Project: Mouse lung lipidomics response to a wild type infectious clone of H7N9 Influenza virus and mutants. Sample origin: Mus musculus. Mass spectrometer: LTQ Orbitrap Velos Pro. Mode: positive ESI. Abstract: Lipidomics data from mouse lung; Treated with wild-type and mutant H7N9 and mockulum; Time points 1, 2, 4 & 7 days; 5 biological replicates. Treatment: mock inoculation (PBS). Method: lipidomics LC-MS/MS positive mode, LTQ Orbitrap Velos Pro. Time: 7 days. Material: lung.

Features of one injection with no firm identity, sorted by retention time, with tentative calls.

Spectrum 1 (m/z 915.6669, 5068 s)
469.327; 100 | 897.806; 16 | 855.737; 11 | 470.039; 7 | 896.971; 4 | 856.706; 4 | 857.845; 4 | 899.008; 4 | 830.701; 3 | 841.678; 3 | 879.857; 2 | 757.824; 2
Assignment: Best ion formula, uncertain: C56H92NaO8+.

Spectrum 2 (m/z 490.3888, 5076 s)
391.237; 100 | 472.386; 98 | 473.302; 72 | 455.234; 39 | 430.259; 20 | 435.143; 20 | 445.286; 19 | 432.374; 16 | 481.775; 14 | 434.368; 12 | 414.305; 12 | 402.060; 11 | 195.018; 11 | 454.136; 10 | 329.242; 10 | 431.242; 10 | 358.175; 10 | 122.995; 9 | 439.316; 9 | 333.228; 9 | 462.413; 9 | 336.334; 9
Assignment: Best ion formula, uncertain: C30H52NO4+. Some main peaks are unassigned, so the spectrum may be mixed.

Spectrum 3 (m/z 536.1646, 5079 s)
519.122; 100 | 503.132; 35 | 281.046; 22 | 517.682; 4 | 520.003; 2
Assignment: Likely siloxane background ion. This scan alone may not settle the call.

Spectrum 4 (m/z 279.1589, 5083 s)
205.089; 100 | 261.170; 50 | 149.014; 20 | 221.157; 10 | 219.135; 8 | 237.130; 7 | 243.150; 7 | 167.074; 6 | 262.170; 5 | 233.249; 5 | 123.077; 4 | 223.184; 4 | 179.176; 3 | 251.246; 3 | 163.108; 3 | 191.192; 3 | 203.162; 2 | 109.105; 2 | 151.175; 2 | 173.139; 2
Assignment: Composition C16H23O4+; not identified further. This scan alone may not settle the call. Some main peaks are unassigned, so the spectrum may be mixed.

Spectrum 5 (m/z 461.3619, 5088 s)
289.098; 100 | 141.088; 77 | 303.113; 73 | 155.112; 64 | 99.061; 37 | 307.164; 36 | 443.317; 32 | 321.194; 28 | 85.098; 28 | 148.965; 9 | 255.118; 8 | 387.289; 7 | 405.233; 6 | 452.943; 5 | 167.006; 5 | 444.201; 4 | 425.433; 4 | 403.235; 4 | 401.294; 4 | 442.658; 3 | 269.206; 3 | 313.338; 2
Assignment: Composition C29H49O4+; not identified further. This scan alone may not settle the call. Some main peaks are unassigned, so the spectrum may be mixed.

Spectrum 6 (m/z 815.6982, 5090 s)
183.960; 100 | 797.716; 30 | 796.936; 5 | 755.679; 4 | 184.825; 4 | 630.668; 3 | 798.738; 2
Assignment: Best ion formula, uncertain: C47H96N2O6P+. Some main peaks are unassigned, so the spectrum may be mixed.

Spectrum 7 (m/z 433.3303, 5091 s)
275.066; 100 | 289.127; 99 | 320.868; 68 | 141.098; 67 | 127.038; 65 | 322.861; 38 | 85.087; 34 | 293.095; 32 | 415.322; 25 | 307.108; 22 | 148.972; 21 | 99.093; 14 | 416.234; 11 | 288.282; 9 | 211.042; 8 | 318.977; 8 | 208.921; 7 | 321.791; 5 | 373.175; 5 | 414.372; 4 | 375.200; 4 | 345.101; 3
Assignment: Mass differences fit H2O to 415.322. Fragment formulas: 415.322 C27H43O3+, 127.038 C6H7O3+. Best ion formula, uncertain: C27H45O4+. Some main peaks are unassigned, so the spectrum may be mixed.

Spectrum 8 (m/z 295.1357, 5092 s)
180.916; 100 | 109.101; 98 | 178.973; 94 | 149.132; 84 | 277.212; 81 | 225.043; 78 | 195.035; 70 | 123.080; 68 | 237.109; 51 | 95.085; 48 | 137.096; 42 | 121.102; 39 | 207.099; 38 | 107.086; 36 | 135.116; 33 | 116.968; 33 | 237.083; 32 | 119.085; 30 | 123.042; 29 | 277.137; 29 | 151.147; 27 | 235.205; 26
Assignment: Fragments with one fitting formula: 149.132 C11H17+, 109.101 C8H13+, 95.085 C7H11+.

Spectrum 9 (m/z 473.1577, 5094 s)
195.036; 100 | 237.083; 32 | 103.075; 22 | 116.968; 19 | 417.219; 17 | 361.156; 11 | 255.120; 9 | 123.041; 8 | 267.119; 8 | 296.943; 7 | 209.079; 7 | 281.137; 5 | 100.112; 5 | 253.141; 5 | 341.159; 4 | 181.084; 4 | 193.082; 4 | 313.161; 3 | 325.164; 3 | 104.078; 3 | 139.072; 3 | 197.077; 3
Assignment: Fragments with one fitting formula: 103.075 C5H11O2+.

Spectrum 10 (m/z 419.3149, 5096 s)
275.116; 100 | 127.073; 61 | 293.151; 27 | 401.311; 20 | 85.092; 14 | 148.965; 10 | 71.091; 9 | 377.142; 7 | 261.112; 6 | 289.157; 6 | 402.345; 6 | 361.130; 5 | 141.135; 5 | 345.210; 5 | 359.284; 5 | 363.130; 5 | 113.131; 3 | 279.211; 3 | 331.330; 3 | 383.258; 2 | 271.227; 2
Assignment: Best ion formula, uncertain: C26H43O4+. Some main peaks are unassigned, so the spectrum may be mixed.

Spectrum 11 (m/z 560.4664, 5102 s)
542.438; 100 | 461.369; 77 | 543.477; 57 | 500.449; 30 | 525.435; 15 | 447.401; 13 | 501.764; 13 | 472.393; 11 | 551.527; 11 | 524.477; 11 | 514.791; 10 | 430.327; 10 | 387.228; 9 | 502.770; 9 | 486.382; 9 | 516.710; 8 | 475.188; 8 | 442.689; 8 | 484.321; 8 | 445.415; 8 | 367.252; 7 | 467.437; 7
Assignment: Best ion formula, uncertain: C35H62NO4+. This scan alone may not settle the call.

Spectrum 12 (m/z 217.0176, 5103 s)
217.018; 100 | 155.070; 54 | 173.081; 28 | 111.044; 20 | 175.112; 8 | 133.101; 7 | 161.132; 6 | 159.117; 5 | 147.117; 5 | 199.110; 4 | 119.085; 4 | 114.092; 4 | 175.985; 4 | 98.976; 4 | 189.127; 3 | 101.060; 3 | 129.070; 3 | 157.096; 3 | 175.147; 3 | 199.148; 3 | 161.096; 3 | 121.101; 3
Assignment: Fragments with one fitting formula: 111.044 C6H7O2+.

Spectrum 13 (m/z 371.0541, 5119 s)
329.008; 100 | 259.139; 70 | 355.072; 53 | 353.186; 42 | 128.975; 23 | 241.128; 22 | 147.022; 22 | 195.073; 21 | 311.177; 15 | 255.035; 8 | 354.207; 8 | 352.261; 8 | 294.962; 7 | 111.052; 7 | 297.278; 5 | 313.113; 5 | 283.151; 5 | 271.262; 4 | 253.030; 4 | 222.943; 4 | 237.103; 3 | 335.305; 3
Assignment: Likely metal adduct ion. This scan alone may not settle the call.

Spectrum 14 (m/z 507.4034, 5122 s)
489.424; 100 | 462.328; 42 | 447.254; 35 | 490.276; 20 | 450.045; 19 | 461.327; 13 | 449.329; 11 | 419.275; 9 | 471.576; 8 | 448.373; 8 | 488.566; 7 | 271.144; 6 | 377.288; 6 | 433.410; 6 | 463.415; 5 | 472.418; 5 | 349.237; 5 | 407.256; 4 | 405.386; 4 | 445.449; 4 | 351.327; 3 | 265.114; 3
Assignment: Best ion formula, uncertain: C31H55O5+. This scan alone may not settle the call. Some main peaks are unassigned, so the spectrum may be mixed.

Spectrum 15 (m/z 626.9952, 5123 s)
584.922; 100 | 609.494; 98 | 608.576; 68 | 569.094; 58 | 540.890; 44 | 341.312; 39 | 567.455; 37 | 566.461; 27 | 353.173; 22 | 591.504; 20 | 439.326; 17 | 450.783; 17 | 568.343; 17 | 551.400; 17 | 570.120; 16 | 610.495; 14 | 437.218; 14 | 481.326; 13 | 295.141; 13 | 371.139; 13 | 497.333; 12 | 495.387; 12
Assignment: Likely inorganic or metal-containing ion. This scan alone may not settle the call.

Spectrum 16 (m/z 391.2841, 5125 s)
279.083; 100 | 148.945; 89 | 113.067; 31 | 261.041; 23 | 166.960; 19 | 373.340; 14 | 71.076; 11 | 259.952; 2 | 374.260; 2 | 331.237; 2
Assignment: Best ion formula, uncertain: C24H39O4+. This scan alone may not settle the call. Some main peaks are unassigned, so the spectrum may be mixed.

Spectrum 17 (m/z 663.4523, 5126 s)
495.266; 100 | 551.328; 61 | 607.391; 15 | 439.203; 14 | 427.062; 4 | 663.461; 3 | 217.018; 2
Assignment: Mass differences fit C4H8 to 607.391. Likely Tris(2,4-di-tert-butylphenyl)phosphate, CC(C)(C)c1ccc(OP(=O)(Oc2ccc(C(C)(C)C)cc2C(C)(C)C)Oc2ccc(C(C)(C)C)cc2C(C)(C)C)c(C(C)(C)C)c1 (C42H63O4P, [M+H]+).
Ranked candidates for C42H63O4P [M+H]+: Tris(2,4-di-tert-butylphenyl)phosphate, CC(C)(C)c1ccc(OP(=O)(Oc2ccc(C(C)(C)C)cc2C(C)(C)C)Oc2ccc(C(C)(C)C)cc2C(C)(C)C)c(C(C)(C)C)c1: 80%; tris(3,5-ditert-butylphenyl) phosphate, CC(C)(C)c1cc(OP(=O)(Oc2cc(C(C)(C)C)cc(C(C)(C)C)c2)Oc2cc(C(C)(C)C)cc(C(C)(C)C)c2)cc(C(C)(C)C)c1: 4%; something else: 16%

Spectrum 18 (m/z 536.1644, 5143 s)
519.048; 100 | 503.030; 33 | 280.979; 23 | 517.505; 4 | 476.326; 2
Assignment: Likely siloxane background ion. This scan alone may not settle the call.

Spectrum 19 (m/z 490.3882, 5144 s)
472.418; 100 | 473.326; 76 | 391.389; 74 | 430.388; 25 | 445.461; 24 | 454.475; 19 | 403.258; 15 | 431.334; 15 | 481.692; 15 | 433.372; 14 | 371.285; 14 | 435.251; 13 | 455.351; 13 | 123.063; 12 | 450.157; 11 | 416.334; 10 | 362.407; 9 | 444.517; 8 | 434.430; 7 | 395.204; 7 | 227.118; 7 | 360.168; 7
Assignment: Mass differences fit H2O + NH3 to 455.351. Best ion formula, uncertain: C30H52NO4+. Some main peaks are unassigned, so the spectrum may be mixed.

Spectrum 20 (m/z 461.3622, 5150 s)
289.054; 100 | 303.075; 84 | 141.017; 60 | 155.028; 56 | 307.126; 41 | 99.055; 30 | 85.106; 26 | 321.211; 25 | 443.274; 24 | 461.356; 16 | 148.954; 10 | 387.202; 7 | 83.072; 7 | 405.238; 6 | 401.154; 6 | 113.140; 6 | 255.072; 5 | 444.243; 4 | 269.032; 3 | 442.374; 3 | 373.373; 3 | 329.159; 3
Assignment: Best ion formula, uncertain: C29H49O4+. This scan alone may not settle the call. Some main peaks are unassigned, so the spectrum may be mixed.

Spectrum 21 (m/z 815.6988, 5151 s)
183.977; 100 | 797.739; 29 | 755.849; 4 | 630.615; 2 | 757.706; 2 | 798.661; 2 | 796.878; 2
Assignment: Best ion formula, uncertain: C47H96N2O6P+.

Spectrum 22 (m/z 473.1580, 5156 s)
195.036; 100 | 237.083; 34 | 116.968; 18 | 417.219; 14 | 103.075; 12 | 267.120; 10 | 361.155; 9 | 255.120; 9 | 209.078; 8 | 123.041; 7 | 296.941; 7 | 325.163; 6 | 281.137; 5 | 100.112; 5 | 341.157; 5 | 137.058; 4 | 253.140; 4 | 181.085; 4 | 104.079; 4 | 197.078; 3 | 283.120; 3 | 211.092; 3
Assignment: Fragments with one fitting formula: 103.075 C5H11O2+, 100.112 C6H14N+.
